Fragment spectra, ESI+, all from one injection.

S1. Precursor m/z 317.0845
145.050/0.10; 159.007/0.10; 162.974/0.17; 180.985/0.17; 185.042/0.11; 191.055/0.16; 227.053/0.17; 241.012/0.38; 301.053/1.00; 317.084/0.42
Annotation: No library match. No formula scored well. Losses from the precursor: C5H8O4 to 185.042. RT = 1.8 min

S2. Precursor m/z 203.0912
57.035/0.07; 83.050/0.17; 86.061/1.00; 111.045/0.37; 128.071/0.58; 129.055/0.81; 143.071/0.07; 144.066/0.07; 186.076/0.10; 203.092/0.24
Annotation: The ion is C9H15O5+. This ion alone may not settle the call. RT = 1.8 min

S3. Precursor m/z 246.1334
86.061/0.37 C4H8NO+; 86.097/1.00 C5H12N+; 101.024/0.32 C4H5O3+; 119.053/0.53; 132.066/0.93 C5H10NO3+; 143.071/0.30; 176.092/0.23 C7H14NO4+; 181.097/0.63; 183.113/0.50; 187.002/0.36
Annotation: Best ion formula, uncertain: C11H20NO5+. Class: Carboxylic acids and derivatives. RT = 1.8 min

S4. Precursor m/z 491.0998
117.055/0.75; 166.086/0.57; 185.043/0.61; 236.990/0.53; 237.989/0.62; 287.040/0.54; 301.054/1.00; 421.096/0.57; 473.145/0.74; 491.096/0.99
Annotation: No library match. No formula scored well. By mass alone: 117.055 C5H9O3+. RT = 1.8 min

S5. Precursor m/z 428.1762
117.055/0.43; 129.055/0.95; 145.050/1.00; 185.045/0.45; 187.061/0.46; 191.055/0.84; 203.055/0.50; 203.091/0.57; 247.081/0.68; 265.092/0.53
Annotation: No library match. No formula scored well. By mass alone: 117.055 C5H9O3+. RT = 1.8 min

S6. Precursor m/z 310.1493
73.066/0.22 C4H9O+; 75.045/0.16 C3H7O2+; 101.024/0.28 C4H5O3+; 101.060/0.46 C5H9O2+; 131.034/0.15 C5H7O4+; 145.050/1.00 C6H9O4+; 175.060/0.36 C7H11O5+; 185.045/0.20; 203.055/0.28; 275.113/0.52 C12H19O7+
Annotation: Likely formula C12H20O8 ([M+NH4]+, ion C12H24NO8+). RT = 1.8 min

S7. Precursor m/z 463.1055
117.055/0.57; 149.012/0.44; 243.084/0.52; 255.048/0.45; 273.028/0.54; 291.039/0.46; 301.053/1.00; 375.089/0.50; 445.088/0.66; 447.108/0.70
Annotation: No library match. No formula scored well. Losses from the precursor: C6H10O5 to 301.053. By mass alone: 117.055 C5H9O3+. RT = 1.8 min

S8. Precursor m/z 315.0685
117.055/0.11 C5H9O3+; 145.050/0.40 C6H9O4+; 215.055/0.29 C9H11O6+; 227.054/0.09 C8H12NaO6+; 234.995/0.16; 243.049/0.75 C8H12NaO7+; 244.052/0.09; 261.061/1.00; 262.064/0.15; 315.069/0.51 C11H16NaO9+ (precursor)
Annotation: Likely formula C11H16O9 ([M+Na]+, ion C11H16NaO9+). RT = 1.8 min

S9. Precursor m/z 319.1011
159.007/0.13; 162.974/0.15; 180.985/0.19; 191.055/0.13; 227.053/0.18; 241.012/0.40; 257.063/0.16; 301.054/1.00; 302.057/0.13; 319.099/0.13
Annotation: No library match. No formula scored well. RT = 1.8 min

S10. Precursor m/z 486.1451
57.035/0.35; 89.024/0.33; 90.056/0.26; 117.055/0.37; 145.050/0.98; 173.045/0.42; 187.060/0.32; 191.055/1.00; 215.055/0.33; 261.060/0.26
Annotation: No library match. Candidate ion formulas, none certain: C17H28NO15+, score 0.71. If C17H28NO15+: assigned ions: 261.060 C10H13O8+, 215.055 C9H11O6+, 191.055 C7H11O6+, 187.060 C8H11O5+, 173.045 C7H9O5+, 145.050 C6H9O4+, 117.055 C5H9O3+, 90.056 C3H8NO2+, 89.024 C3H5O3+, 57.035 C3H5O+. RT = 1.8 min

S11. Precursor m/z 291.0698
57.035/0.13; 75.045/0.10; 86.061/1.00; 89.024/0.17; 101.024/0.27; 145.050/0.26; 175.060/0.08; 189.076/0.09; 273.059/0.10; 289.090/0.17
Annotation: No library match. Candidate ion formulas, none certain: C10H12N4NaO5+, score 0.09. By mass alone: 101.024 C4H5O3+, 89.024 C3H5O3+, 86.061 C4H8NO+, 75.045 C3H7O2+, 57.035 C3H5O+. RT = 1.8 min

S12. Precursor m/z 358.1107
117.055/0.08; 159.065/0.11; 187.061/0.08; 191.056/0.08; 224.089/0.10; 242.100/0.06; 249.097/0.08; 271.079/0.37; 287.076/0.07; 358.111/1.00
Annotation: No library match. Candidate ion formulas, none certain: C13H21NNaO9+, score 0.61. Top candidate: [M+Na]+ of C13H21NO9. If C13H21NNaO9+: peaks explained: 271.079 C10H16NaO7+, 249.097 C10H17O7+, 242.100 C9H17NNaO5+, 224.089 C9H15NNaO4+, 191.056 C7H11O6+, 187.061 C8H11O5+, 159.065 C7H11O4+, 117.055 C5H9O3+. RT = 1.8 min

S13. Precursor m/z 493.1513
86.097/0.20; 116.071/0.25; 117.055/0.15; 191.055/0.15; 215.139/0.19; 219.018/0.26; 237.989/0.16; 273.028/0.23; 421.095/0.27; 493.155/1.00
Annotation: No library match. No formula scored well. By mass alone: 117.055 C5H9O3+, 116.071 C5H10NO2+, 86.097 C5H12N+. Often a marker: 86.097 (leucine or isoleucine immonium); isomers are possible. RT = 1.8 min

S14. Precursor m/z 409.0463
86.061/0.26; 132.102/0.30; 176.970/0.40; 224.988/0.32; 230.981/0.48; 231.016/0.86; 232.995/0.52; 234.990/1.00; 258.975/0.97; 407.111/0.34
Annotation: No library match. No formula scored well. By mass alone: 86.061 C4H8NO+. RT = 1.8 min

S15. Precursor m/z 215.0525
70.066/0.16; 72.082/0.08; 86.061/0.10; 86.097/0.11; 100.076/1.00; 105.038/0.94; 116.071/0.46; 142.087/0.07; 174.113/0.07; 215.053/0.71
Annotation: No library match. No formula scored well. RT = 1.8 min

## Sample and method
Organism: Fusarium fujikuroi
MS platform: Q Exactive
Study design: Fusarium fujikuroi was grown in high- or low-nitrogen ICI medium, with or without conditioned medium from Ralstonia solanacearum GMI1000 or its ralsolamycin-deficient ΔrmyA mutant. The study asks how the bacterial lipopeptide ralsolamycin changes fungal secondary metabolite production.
Run details: material: culture extract; medium: high-nitrogen ICI medium (60 mM NH4NO3); treatment: conditioned medium of R. solanacearum ΔrmyA mutant (no ralsolamycin)
Dataset: Fusarium
MassIVE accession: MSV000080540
